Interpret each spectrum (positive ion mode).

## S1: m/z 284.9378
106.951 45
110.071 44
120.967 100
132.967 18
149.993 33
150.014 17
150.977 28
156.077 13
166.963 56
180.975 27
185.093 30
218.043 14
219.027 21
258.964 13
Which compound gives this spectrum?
Likely inorganic or metal-containing ion. Estimated probability 0.80. Eluted at 13 s.

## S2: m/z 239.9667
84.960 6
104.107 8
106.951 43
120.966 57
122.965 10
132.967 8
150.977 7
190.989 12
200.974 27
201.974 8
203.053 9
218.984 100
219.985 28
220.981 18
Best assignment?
Likely inorganic or metal-containing ion. Estimated probability 0.80. Eluted at 14 s.

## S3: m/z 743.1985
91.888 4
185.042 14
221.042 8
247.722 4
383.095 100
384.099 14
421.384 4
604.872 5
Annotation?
Main product ions: 383.095 C15H20NaO10+, 185.042 C6H10NaO5+. Tentative composition C30H40NaO20+. Estimated probability 0.90. Eluted at 58 s.

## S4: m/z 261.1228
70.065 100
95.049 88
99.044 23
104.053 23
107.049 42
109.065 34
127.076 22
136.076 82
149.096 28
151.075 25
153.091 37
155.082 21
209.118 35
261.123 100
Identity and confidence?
Assigned ions: 136.076 C8H10NO+, 95.049 C6H7O+, 70.065 C4H8N+. Tentatively cyclo(tyrosyl-prolyl), O=C1NC(Cc2ccc(O)cc2)C(=O)N2CCCC12 or a related isomer (C14H16N2O3, [M+H]+). Estimated probability 0.63. Eluted at 90 s.
Candidates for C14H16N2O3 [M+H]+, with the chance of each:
  0.63 cyclo(tyrosyl-prolyl), O=C1NC(Cc2ccc(O)cc2)C(=O)N2CCCC12
  0.04 O=C1NC2CCCN(C2=O)C1Cc1ccc(O)cc1
  0.33 something else

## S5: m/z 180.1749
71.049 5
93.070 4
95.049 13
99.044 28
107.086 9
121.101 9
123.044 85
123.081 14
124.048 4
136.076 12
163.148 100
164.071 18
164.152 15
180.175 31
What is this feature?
Neutral losses: NH3 to 163.148. The ion is C12H22N+. This ion alone may not settle the call. Some main peaks are unassigned, so the spectrum may be mixed. Eluted at 183 s.

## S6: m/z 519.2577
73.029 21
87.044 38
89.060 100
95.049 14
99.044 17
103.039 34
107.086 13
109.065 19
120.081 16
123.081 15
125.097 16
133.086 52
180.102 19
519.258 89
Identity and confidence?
Small ions: 133.086 C6H13O3+, 89.060 C4H9O2+, 87.044 C4H7O2+. Possible markers: 133.086 (polyethylene glycol unit), 89.060 (polyethylene glycol unit). Eluted at 190 s.

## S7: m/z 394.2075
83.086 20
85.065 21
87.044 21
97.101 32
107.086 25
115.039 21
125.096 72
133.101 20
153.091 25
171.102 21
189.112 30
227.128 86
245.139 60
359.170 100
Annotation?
Neutral losses: H2O + NH3 to 359.170. Assigned ions: 359.170 C17H27O8+, 227.128 C12H19O4+, 125.096 C8H13O+. Tentative composition C17H32NO9+. Eluted at 205 s.

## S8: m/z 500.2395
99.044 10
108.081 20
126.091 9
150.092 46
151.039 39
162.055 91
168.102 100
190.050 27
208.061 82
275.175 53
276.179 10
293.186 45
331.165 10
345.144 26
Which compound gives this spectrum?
Small ions: 150.092 C9H12NO+, 108.081 C7H10N+, 99.044 C5H7O2+. Ranked ion formulas (unconfirmed): C26H34N3O7+ (88% of fragment height). Eluted at 226 s.

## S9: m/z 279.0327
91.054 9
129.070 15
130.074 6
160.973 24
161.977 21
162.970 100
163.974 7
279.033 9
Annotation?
Small ions: 129.070 C10H9+, 91.054 C7H7+. Eluted at 231 s.

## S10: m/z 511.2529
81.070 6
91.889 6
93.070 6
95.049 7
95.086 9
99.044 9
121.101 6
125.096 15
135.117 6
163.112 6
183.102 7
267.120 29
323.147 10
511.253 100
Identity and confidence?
Fragment formulas: 267.120 C12H20NaO5+, 125.096 C8H13O+. Tentative composition C24H40NaO10+. Estimated probability 0.88. Eluted at 244 s.

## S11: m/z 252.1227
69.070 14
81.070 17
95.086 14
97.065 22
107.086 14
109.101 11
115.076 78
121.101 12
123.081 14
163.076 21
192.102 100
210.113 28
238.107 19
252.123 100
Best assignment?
Neutral losses: C2H2O to 210.113, C2H4O2 to 192.102, C5H7NO3 to 123.081. Tentative composition C13H18NO4+. Estimated probability 0.59. Eluted at 247 s.

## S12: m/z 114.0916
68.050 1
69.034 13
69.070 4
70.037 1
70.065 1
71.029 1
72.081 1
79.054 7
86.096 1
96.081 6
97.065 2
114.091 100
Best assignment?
Neutral losses: H2O to 96.081, H2O + NH3 to 79.054, CH3NO to 69.070, C2H7N to 69.034. Fragments: 96.081 C6H10N+, 79.054 C6H7+, 69.034 C4H5O+. [M+H]+ of C6H11NO, probably Caprolactam, OC1=NCCCCC1. Estimated probability 0.75. Eluted at 258 s.
Candidates, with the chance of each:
  0.75 Caprolactam, OC1=NCCCCC1 as [M+H]+
  0.08 Aminocaproic acid, NCCCCCC(=O)O as [M+H-H2O]+
  0.17 something else

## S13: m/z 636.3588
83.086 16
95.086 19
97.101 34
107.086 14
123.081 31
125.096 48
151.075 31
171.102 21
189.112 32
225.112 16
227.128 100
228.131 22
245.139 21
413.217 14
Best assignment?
Fragment formulas: 227.128 C12H19O4+, 125.096 C8H13O+. Likely formula C30H50O13 ([M+NH4]+, ion C30H54NO13+). Estimated probability 0.83. Eluted at 262 s.

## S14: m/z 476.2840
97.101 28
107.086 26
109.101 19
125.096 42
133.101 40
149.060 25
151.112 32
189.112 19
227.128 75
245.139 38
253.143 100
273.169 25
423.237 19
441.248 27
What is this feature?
Neutral losses: H2O + NH3 to 441.248. Small ions: 151.112 C10H15O+, 133.101 C10H13+, 125.096 C8H13O+. Eluted at 263 s.

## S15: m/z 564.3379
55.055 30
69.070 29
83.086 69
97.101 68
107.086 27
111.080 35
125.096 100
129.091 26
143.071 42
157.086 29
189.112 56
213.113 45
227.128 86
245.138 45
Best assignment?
Fragments: 227.128 C12H19O4+, 125.096 C8H13O+. Tentative composition C27H50NO11+. Eluted at 264 s.

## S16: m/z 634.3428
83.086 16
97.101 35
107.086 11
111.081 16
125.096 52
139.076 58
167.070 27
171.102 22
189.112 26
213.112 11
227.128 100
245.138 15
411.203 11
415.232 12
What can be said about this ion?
Small ions: 139.076 C8H11O2+, 125.096 C8H13O+, 97.101 C7H13+. Eluted at 266 s.

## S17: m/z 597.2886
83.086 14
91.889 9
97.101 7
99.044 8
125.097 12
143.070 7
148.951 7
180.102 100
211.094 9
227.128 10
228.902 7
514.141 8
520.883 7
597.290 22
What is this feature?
The ion is C28H46NaO12+. This ion alone may not settle the call. Some main peaks are unassigned, so the spectrum may be mixed. Eluted at 271 s.

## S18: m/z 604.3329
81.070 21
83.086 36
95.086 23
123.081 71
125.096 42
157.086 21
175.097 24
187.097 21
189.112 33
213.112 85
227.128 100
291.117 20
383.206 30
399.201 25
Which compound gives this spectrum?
Ranked ion formulas (unconfirmed): C29H50NO12+ (96% of fragment height). Under C29H50NO12+: fragments: 227.128 C12H19O4+, 213.112 C11H17O4+, 125.096 C8H13O+, 123.081 C8H11O+. Eluted at 272 s.

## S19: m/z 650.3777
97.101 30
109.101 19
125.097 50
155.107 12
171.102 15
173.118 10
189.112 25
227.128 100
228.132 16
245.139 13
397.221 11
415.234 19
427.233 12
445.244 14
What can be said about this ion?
Fragment formulas: 227.128 C12H19O4+, 125.097 C8H13O+, 97.101 C7H13+. Tentative composition C31H56NO13+. Eluted at 275 s.

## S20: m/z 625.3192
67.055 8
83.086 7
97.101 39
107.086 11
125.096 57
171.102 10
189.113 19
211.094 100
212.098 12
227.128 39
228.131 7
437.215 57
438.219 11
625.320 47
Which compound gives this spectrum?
Tentative composition C30H50NaO12+. Eluted at 286 s.

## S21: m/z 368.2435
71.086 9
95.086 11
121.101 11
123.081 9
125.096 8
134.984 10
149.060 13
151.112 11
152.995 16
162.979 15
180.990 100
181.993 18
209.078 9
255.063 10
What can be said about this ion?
Fragment formulas: 151.112 C10H15O+, 149.060 C9H9O2+. Tentative composition C20H34NO5+. Some main peaks are unassigned, so the spectrum may be mixed. Eluted at 293 s.

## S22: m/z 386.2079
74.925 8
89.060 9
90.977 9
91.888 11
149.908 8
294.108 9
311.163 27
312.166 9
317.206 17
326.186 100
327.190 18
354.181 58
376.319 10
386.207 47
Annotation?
Neutral losses: CH4O to 354.181, C2H4O2 to 326.186. Fragment formulas: 354.181 C20H24N3O3+, 326.186 C19H24N3O2+. Likely formula C21H27N3O4 ([M+H]+, ion C21H28N3O4+). Estimated probability 0.79. Eluted at 315 s.

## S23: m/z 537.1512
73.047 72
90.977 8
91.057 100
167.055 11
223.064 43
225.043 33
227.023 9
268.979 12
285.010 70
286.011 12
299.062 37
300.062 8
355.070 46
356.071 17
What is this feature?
Likely siloxane background ion. Estimated probability 0.95. Eluted at 416 s.

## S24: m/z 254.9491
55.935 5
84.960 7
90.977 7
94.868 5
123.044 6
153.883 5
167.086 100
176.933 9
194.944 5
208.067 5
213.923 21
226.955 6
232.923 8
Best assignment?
Likely inorganic or metal-containing ion. Estimated probability 0.80. Eluted at 523 s.
